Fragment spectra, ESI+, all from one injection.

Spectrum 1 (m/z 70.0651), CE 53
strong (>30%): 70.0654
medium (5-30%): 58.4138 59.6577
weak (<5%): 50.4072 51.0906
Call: Ion formula probably C4H8N+. May be an in-source fragment. Retention time: 1920 s.

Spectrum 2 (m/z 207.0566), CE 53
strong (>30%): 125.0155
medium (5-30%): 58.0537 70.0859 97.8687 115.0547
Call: Ion formula probably C12H12ClO+. Another ion of the same compound would help confirm this. Retention time: 1906 s.
Annotated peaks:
125.0155 C7H6Cl+ (C5H6O lost)
115.0547 C9H7+ (C3H5ClO lost)

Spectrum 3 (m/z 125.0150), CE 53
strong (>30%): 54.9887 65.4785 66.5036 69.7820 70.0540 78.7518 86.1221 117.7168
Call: Composition C7H6Cl+; not identified further. May be an in-source fragment. Much of the strong signal is not assigned to this ion. Retention time: 1781 s.

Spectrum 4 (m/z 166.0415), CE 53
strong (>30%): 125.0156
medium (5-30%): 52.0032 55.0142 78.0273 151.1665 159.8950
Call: Composition C9H9ClN+; not identified further. This scan alone may not settle the call. Much of the strong signal is not assigned to this ion. Retention time: 1832 s.

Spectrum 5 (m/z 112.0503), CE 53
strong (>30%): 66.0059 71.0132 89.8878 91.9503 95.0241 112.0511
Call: Likely formula C4H5N3O ([M+H]+, ion C4H6N3O+). Much of the strong signal is not assigned to this ion. Retention time: 1958 s.

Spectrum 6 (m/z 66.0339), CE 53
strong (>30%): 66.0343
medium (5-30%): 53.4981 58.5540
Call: Ion formula probably C4H4N+. Another ion of the same compound would help confirm this. Retention time: 1909 s.

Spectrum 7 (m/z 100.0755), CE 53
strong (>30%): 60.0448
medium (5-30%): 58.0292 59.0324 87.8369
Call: Composition C5H10NO+; not identified further. Retention time: 1923 s.
Annotated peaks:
60.0448 C2H6NO+ (C3H4 lost)
58.0292 C2H4NO+ (C3H6 lost)

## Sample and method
Organism: Rattus norvegicus
Mass spectrometer: Thermo Q Exactive Orbitrap
Health: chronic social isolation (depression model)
Material: serum
Time: 3 weeks treatment
Treatment: vehicle (saline)
Sample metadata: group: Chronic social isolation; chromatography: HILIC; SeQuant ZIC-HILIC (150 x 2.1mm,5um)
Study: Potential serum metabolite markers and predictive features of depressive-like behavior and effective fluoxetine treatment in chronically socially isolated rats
